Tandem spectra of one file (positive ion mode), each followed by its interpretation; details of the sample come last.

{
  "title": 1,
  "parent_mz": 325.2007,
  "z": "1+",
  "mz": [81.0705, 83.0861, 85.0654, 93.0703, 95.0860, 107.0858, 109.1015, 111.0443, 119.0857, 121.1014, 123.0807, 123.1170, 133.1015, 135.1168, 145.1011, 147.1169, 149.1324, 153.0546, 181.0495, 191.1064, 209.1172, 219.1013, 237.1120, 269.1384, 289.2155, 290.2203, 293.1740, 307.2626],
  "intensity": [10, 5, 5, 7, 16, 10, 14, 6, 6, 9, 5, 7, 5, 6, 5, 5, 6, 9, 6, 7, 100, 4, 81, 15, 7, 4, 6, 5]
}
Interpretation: Likely formula C18H28O5 ([M+H]+, ion C18H29O5+). Estimated probability 0.74. RT 610 s.
Peak formulas, by exact mass: 81.0705: C6H9+ | 83.0861: C6H11+ | 85.0654: C5H9O+ | 93.0703: C7H9+ | 95.0860: C7H11+ | 107.0858: C8H11+ | 109.1015: C8H13+ | 111.0443: C6H7O2+ | 119.0857: C9H11+ | 121.1014: C9H13+ | 123.0807: C8H11O+ | 123.1170: C9H15+ | 133.1015: C10H13+ | 135.1168: C10H15+ | 145.1011: C11H13+ | 147.1169: C11H15+ | 149.1324: C11H17+ | 153.0546: C8H9O3+ | 181.0495: C9H9O4+ | 191.1064: C12H15O2+ | 209.1172: C12H17O3+ | 237.1120: C13H17O4+ | 269.1384: C14H21O5+

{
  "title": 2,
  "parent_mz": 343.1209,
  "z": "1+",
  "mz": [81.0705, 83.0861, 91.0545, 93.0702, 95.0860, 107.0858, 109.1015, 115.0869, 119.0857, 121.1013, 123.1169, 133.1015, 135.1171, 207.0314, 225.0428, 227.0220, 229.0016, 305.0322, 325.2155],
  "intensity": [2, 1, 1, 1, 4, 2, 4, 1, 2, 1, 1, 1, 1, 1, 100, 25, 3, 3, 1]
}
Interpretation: Reads as siloxane background ion. Estimated probability 0.95. RT 610 s.

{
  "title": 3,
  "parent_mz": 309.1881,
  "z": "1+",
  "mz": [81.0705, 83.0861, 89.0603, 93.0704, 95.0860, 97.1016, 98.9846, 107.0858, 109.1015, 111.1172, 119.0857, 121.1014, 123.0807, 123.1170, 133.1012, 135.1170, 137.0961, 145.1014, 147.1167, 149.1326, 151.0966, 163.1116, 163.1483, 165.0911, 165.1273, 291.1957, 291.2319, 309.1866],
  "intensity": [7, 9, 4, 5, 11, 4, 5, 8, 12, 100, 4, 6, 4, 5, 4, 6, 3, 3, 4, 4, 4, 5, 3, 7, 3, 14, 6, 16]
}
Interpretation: Best ion formula, uncertain: C18H29O2S+. Another ion of the same compound would help confirm this. Estimated probability 0.82. RT 612 s.
Peak formulas, by exact mass: 81.0705: C6H9+ | 83.0861: C6H11+ | 93.0704: C7H9+ | 95.0860: C7H11+ | 107.0858: C8H11+ | 109.1015: C8H13+ | 111.1172: C8H15+ | 121.1014: C9H13+ | 123.1170: C9H15+ | 135.1170: C10H15+ | 147.1167: C11H15+ | 163.1116: C11H15O+ | 165.0911: C10H13O2+ | 309.1866: C18H29O2S+ precursor

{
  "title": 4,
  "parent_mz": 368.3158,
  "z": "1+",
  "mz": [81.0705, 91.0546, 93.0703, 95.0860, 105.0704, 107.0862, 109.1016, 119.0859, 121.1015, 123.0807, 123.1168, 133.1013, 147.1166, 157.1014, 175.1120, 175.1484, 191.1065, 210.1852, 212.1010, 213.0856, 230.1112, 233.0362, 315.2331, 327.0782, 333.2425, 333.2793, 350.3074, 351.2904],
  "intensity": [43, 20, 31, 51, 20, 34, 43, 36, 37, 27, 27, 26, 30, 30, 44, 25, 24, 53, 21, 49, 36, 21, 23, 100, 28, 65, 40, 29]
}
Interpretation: Composition C22H42NO3+; not identified further. Estimated probability 0.97. RT 612 s.
Peak formulas, by exact mass: 81.0705: C6H9+ | 91.0546: C7H7+ | 93.0703: C7H9+ | 95.0860: C7H11+ | 105.0704: C8H9+ | 107.0862: C8H11+ | 109.1016: C8H13+ | 119.0859: C9H11+ | 121.1015: C9H13+ | 123.0807: C8H11O+ | 123.1168: C9H15+ | 133.1013: C10H13+ | 147.1166: C11H15+ | 157.1014: C12H13+ | 175.1120: C12H15O+ | 175.1484: C13H19+ | 191.1065: C12H15O2+ | 210.1852: C13H24NO+ | 333.2793: C22H37O2+ | 351.2904: C22H39O3+

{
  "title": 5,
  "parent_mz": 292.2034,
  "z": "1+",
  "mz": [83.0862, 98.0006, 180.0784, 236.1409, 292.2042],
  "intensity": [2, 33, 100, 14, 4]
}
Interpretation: Likely formula C14H30NO3P ([M+H]+, ion C14H31NO3P+). Class: Organic phosphoric acids and derivatives. Estimated probability 0.88. RT 614 s.
Chance of each structure for C14H30NO3P [M+H]+: N-[bis[(2-methylpropan-2-yl)oxy]phosphoryl]cyclohexanamine, CC(C)(C)OP(=O)(NC1CCCCC1)OC(C)(C)C, p=10% | N-dibutoxyphosphorylcyclohexanamine, CCCCOP(=O)(NC1CCCCC1)OCCCC, p=7% | none of these, p=83%
Peak formulas, by exact mass: 180.0784: C6H15NO3P+ | 236.1409: C10H23NO3P+ | 292.2042: C14H31NO3P+ precursor

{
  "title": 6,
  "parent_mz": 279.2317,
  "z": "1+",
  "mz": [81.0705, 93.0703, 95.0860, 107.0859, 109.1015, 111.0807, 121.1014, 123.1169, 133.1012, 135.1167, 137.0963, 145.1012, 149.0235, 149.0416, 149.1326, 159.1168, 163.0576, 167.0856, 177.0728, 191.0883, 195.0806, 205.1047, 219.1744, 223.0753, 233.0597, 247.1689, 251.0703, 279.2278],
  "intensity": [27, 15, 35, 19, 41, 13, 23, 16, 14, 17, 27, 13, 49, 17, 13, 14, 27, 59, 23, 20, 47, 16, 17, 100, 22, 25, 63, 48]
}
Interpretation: Composition C18H31O2+; not identified further. This scan alone may not settle the call. Much of the strong signal is not assigned to this ion. RT 614 s.

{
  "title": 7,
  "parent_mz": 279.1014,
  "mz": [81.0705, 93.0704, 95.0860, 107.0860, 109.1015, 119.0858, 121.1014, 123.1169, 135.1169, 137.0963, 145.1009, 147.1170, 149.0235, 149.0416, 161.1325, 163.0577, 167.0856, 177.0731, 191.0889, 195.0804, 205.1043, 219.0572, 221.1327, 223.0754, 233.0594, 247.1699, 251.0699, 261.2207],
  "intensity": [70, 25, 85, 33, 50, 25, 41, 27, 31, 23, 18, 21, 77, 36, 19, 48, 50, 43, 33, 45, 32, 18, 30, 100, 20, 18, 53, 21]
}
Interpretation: Best ion formula, uncertain: C18H15O3+. RT 615 s.

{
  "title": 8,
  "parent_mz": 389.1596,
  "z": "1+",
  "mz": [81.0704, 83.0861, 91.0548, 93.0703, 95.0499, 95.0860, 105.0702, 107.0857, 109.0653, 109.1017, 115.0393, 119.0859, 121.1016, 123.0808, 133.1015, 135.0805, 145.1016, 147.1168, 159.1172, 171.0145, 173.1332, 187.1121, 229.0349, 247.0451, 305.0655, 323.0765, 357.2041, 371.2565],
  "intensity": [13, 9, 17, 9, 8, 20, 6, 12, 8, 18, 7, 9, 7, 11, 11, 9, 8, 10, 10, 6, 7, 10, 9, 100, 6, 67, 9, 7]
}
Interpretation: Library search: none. No formula scored well. Fragments with one fitting formula: 173.1332 C13H17+, 159.1172 C12H15+, 147.1168 C11H15+, 145.1016 C11H13+, 135.0805 C9H11O+, 133.1015 C10H13+, 123.0808 C8H11O+, 121.1016 C9H13+, 119.0859 C9H11+, 115.0393 C5H7O3+, 109.1017 C8H13+, 109.0653 C7H9O+, 107.0857 C8H11+, 105.0702 C8H9+, 95.0860 C7H11+, 93.0703 C7H9+, 91.0548 C7H7+, 83.0861 C6H11+, 81.0704 C6H9+. RT 617 s.

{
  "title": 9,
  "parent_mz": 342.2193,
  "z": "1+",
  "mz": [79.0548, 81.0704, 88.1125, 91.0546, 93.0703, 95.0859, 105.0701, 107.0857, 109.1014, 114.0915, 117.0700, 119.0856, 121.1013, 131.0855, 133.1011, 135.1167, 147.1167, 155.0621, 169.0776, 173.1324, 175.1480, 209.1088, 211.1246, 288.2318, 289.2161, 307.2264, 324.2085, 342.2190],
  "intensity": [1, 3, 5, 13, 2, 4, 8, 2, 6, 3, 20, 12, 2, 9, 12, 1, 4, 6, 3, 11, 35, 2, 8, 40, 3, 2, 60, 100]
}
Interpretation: Likely formula C19H32ClNO2 ([M+H]+, ion C19H33ClNO2+). Estimated probability 0.81. RT 617 s.
Peak formulas, by exact mass: 81.0704: C6H9+ | 88.1125: C5H14N+ | 91.0546: C7H7+ | 93.0703: C7H9+ | 95.0859: C7H11+ | 105.0701: C8H9+ | 109.1014: C8H13+ | 114.0915: C6H12NO+ | 117.0700: C9H9+ | 119.0856: C9H11+ | 131.0855: C10H11+ | 133.1011: C10H13+ | 147.1167: C11H15+ | 155.0621: C9H12Cl+ | 169.0776: C10H14Cl+ | 173.1324: C13H17+ | 175.1480: C13H19+ | 211.1246: C13H20Cl+ | 288.2318: C19H30NO+ | 324.2085: C19H31ClNO+ | 342.2190: C19H33ClNO2+ precursor

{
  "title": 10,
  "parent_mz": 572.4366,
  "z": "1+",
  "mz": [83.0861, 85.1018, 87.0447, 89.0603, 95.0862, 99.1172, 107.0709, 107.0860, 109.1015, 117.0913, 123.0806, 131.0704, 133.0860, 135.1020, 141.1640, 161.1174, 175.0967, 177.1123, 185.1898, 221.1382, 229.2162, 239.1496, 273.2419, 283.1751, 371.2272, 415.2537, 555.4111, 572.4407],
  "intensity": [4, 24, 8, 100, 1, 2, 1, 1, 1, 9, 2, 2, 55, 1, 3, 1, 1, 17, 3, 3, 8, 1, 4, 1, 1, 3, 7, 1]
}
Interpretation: [M+NH4]+ of C28H58O10; a weak lead is CCCCCCCCCCOCCOCCOCCOCCOCCOCCOCCOCCOCCO or something close to it. Class: Organooxygen compounds. Estimated probability 0.52. RT 617 s.
Chance of each structure for C28H58O10 [M+NH4]+: CCCCCCCCCCOCCOCCOCCOCCOCCOCCOCCOCCOCCO, p=52% | CC(C)CCCCCCCOCCOCCOCCOCCOCCOCCOCCOCCOCCO, p=4% | none of these, p=44%
Peak formulas, by exact mass: 85.1018: C6H13+ | 87.0447: C4H7O2+ | 89.0603: C4H9O2+ | 117.0913: C6H13O2+ | 133.0860: C6H13O3+ | 177.1123: C8H17O4+ | 229.2162: C14H29O2+ | 273.2419: C16H33O3+ | 555.4111: C28H59O10+ | 572.4407: C28H62NO10+ precursor

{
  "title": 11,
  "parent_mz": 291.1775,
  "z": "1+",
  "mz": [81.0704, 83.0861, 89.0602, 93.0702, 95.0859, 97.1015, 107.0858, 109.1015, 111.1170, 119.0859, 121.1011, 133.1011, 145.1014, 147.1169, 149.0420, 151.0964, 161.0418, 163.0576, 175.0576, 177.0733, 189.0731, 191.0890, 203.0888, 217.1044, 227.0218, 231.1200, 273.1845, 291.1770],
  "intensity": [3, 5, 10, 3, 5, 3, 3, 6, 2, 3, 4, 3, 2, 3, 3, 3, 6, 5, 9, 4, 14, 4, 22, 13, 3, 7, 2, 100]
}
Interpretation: Best ion formula, uncertain: C18H27OS+. This scan alone may not settle the call. Estimated probability 0.88. RT 618 s.
Peak formulas, by exact mass: 81.0704: C6H9+ | 83.0861: C6H11+ | 93.0702: C7H9+ | 95.0859: C7H11+ | 97.1015: C7H13+ | 107.0858: C8H11+ | 109.1015: C8H13+ | 111.1170: C8H15+ | 119.0859: C9H11+ | 121.1011: C9H13+ | 133.1011: C10H13+ | 145.1014: C11H13+ | 147.1169: C11H15+ | 149.0420: C9H9S+ | 161.0418: C10H9S+ | 163.0576: C10H11S+ | 175.0576: C11H11S+ | 177.0733: C11H13S+ | 189.0731: C12H13S+ | 191.0890: C12H15S+ | 203.0888: C13H15S+ | 217.1044: C14H17S+ | 231.1200: C15H19S+ | 291.1770: C18H27OS+ precursor

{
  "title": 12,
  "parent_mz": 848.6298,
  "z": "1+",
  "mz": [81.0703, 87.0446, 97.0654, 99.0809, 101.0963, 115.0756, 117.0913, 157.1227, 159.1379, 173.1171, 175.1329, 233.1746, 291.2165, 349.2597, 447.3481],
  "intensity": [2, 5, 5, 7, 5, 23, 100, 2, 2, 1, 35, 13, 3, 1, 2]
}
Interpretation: Likely CC(O)COC(C)COC(C)COC(C)COC(C)COC(C)COC(C)COC(C)COC(C)COC(C)COC(C)COC(C)COC(C)COC(C)CO (C42H86O15, [M+NH4]+). Class: Organooxygen compounds. Estimated probability 0.78. RT 618 s.
Chance of each structure for C42H86O15 [M+NH4]+: CC(O)COC(C)COC(C)COC(C)COC(C)COC(C)COC(C)COC(C)COC(C)COC(C)COC(C)COC(C)COC(C)COC(C)CO, p=78% | none of these, p=22%
Peak formulas, by exact mass: 87.0446: C4H7O2+ | 97.0654: C6H9O+ | 99.0809: C6H11O+ | 101.0963: C6H13O+ | 115.0756: C6H11O2+ | 117.0913: C6H13O2+ | 175.1329: C9H19O3+ | 233.1746: C12H25O4+

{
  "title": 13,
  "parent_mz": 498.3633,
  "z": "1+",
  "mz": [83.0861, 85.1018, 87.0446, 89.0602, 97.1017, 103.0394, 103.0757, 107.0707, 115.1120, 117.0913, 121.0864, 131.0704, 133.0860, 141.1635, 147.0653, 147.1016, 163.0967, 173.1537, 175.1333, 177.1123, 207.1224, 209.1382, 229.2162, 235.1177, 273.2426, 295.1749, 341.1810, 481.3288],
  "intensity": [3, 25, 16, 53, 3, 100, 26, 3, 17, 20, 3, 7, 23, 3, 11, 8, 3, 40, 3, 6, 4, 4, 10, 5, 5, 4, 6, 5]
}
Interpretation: [M+NH4]+ of C24H48O9; a weak lead is CCCCCCCCCCOCCOCCOCCOCCOCCOCCOCC(=O)O or something close to it. Estimated probability 0.64. RT 618 s.
Chance of each structure for C24H48O9 [M+NH4]+: CCCCCCCCCCOCCOCCOCCOCCOCCOCCOCC(=O)O, p=64% | none of these, p=36%
Peak formulas, by exact mass: 85.1018: C6H13+ | 87.0446: C4H7O2+ | 89.0602: C4H9O2+ | 103.0394: C4H7O3+ | 103.0757: C5H11O2+ | 115.1120: C7H15O+ | 117.0913: C6H13O2+ | 131.0704: C6H11O3+ | 133.0860: C6H13O3+ | 147.0653: C6H11O4+ | 147.1016: C7H15O3+ | 173.1537: C10H21O2+ | 177.1123: C8H17O4+ | 207.1224: C9H19O5+ | 229.2162: C14H29O2+ | 235.1177: C10H19O6+ | 273.2426: C16H33O3+ | 341.1810: C14H29O9+

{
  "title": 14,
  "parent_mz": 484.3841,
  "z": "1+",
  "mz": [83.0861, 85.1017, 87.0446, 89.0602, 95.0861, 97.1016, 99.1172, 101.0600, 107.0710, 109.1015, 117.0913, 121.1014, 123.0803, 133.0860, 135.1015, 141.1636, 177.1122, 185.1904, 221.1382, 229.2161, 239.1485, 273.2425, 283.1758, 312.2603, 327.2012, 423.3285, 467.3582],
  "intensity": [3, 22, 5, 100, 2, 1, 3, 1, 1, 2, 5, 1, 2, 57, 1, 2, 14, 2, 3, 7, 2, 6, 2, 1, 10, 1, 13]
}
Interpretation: [M+NH4]+ of C24H50O8; a weak lead is CCCCCCCCCCOCCOCCOCCOCCOCCOCCOCCO or something close to it. Class: Organooxygen compounds. Estimated probability 0.66. RT 619 s.
Chance of each structure for C24H50O8 [M+NH4]+: CCCCCCCCCCOCCOCCOCCOCCOCCOCCOCCO, p=66% | none of these, p=34%
Peak formulas, by exact mass: 85.1017: C6H13+ | 87.0446: C4H7O2+ | 89.0602: C4H9O2+ | 117.0913: C6H13O2+ | 133.0860: C6H13O3+ | 177.1122: C8H17O4+ | 229.2161: C14H29O2+ | 327.2012: C14H31O8+ | 467.3582: C24H51O8+

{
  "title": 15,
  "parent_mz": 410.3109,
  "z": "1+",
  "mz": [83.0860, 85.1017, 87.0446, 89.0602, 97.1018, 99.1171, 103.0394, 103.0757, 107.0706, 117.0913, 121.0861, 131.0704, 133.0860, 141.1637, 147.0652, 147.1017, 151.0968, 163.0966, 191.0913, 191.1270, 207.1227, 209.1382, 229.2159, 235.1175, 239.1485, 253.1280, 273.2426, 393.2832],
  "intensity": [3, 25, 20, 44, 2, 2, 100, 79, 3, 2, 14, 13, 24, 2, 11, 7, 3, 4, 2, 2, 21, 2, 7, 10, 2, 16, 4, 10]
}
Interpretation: [M+NH4]+ of C20H40O7; a weak lead is 2-[2-[2-[2-(2-decoxyethoxy)ethoxy]ethoxy]ethoxy]acetic acid, CCCCCCCCCCOCCOCCOCCOCCOCC(=O)O or something close to it. Class: Carboxylic acids and derivatives. Estimated probability 0.63. RT 619 s.
Chance of each structure for C20H40O7 [M+NH4]+: 2-[2-[2-[2-(2-decoxyethoxy)ethoxy]ethoxy]ethoxy]acetic acid, CCCCCCCCCCOCCOCCOCCOCCOCC(=O)O, p=63% | none of these, p=37%
Peak formulas, by exact mass: 85.1017: C6H13+ | 87.0446: C4H7O2+ | 89.0602: C4H9O2+ | 103.0394: C4H7O3+ | 103.0757: C5H11O2+ | 121.0861: C5H13O3+ | 131.0704: C6H11O3+ | 133.0860: C6H13O3+ | 147.0652: C6H11O4+ | 147.1017: C7H15O3+ | 163.0966: C7H15O4+ | 207.1227: C9H19O5+ | 229.2159: C14H29O2+ | 253.1280: C10H21O7+ | 273.2426: C16H33O3+

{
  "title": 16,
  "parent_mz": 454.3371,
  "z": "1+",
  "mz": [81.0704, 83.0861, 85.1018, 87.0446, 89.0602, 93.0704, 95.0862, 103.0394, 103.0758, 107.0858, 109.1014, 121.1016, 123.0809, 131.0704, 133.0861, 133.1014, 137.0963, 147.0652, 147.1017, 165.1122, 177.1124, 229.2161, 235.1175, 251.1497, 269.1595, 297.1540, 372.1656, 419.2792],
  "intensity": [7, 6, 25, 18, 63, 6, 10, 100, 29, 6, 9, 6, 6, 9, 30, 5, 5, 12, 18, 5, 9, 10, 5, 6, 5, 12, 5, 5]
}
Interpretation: [M+NH4]+ of C22H44O8; a weak lead is CCCCCCCCCCOCCOCCOCCOCCOCCOCC(=O)O or something close to it. Estimated probability 0.56. RT 620 s.
Chance of each structure for C22H44O8 [M+NH4]+: CCCCCCCCCCOCCOCCOCCOCCOCCOCC(=O)O, p=56% | none of these, p=44%
Peak formulas, by exact mass: 81.0704: C6H9+ | 83.0861: C6H11+ | 85.1018: C6H13+ | 87.0446: C4H7O2+ | 89.0602: C4H9O2+ | 93.0704: C7H9+ | 95.0862: C7H11+ | 103.0394: C4H7O3+ | 103.0758: C5H11O2+ | 107.0858: C8H11+ | 109.1014: C8H13+ | 121.1016: C9H13+ | 123.0809: C8H11O+ | 131.0704: C6H11O3+ | 133.0861: C6H13O3+ | 133.1014: C10H13+ | 137.0963: C9H13O+ | 147.0652: C6H11O4+ | 147.1017: C7H15O3+ | 165.1122: C7H17O4+ | 177.1124: C8H17O4+ | 229.2161: C14H29O2+ | 235.1175: C10H19O6+ | 251.1497: C11H23O6+ | 269.1595: C11H25O7+ | 297.1540: C12H25O8+

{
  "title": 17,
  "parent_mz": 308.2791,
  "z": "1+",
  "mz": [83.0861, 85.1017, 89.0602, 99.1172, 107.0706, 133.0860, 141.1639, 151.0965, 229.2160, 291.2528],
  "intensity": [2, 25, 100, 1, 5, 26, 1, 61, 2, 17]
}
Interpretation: [M+NH4]+ of C16H34O4; a weak lead is 2-[2-(2-decoxyethoxy)ethoxy]ethanol, CCCCCCCCCCOCCOCCOCCO or something close to it. Class: Organooxygen compounds. Estimated probability 0.56. RT 620 s.
Chance of each structure for C16H34O4 [M+NH4]+: 2-[2-(2-decoxyethoxy)ethoxy]ethanol, CCCCCCCCCCOCCOCCOCCO, p=56% | 2-[2-[2-(8-methylnonoxy)ethoxy]ethoxy]ethanol, CC(C)CCCCCCCOCCOCCOCCO, p=11% | none of these, p=33%
Peak formulas, by exact mass: 85.1017: C6H13+ | 107.0706: C4H11O3+ | 151.0965: C6H15O4+ | 291.2528: C16H35O4+

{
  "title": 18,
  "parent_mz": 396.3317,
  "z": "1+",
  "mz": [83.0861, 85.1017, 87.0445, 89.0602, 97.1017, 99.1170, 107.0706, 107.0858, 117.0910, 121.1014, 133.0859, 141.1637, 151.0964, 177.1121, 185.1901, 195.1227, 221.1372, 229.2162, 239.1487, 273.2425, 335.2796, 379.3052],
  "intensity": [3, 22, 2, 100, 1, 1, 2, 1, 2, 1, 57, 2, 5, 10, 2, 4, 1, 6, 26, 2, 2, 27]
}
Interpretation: [M+NH4]+ of C20H42O6; a weak lead is 2-[2-[2-[2-(2-decoxyethoxy)ethoxy]ethoxy]ethoxy]ethanol, CCCCCCCCCCOCCOCCOCCOCCOCCO or something close to it. Class: Organooxygen compounds. Estimated probability 0.51. RT 620 s.
Chance of each structure for C20H42O6 [M+NH4]+: 2-[2-[2-[2-(2-decoxyethoxy)ethoxy]ethoxy]ethoxy]ethanol, CCCCCCCCCCOCCOCCOCCOCCOCCO, p=51% | CCCCC(C)CCCCOCCOCCOCCOCCOCCO, p=6% | CCCCCCC(C)CCOCCOCCOCCOCCOCCO, p=5% | CC(C)CCCCCCCOCCOCCOCCOCCOCCO, p=4% | CCCCCC(C)CCCOCCOCCOCCOCCOCCO, p=4% | none of these, p=30%
Peak formulas, by exact mass: 85.1017: C6H13+ | 89.0602: C4H9O2+ | 133.0859: C6H13O3+ | 151.0964: C6H15O4+ | 177.1121: C8H17O4+ | 239.1487: C10H23O6+ | 379.3052: C20H43O6+

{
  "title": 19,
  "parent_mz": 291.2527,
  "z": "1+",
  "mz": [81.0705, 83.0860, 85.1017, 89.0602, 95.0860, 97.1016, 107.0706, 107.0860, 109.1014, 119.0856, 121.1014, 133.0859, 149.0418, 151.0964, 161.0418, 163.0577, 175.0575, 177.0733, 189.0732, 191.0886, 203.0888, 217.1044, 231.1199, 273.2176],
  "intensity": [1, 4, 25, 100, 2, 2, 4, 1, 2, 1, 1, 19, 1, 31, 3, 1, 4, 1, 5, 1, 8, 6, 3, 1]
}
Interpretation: [M+H]+ of C16H34O4; a weak lead is 2-[2-(2-decoxyethoxy)ethoxy]ethanol, CCCCCCCCCCOCCOCCOCCO or something close to it. Class: Organooxygen compounds. Estimated probability 0.55. RT 621 s.
Chance of each structure for C16H34O4 [M+H]+: 2-[2-(2-decoxyethoxy)ethoxy]ethanol, CCCCCCCCCCOCCOCCOCCO, p=55% | 2-[2-[2-(8-methylnonoxy)ethoxy]ethoxy]ethanol, CC(C)CCCCCCCOCCOCCOCCO, p=7% | 2-[2-[2-(3-methylnonoxy)ethoxy]ethoxy]ethanol, CCCCCCC(C)CCOCCOCCOCCO, p=3% | 2-[2-[2-(7-methylnonoxy)ethoxy]ethoxy]ethanol, CCC(C)CCCCCCOCCOCCOCCO, p=3% | none of these, p=32%
Peak formulas, by exact mass: 85.1017: C6H13+ | 107.0706: C4H11O3+ | 151.0964: C6H15O4+

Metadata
Source given for the study: environmental samples
Instrument: Q Exactive
Preparation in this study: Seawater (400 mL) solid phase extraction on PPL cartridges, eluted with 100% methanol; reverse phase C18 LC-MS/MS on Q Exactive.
Setting: nearshore
Extract: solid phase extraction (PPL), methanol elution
Depth (m): 12.1
Material: seawater dissolved organic matter
Method: C18 reverse phase, Q Exactive
Data set: DOM samples from Aruba 2019
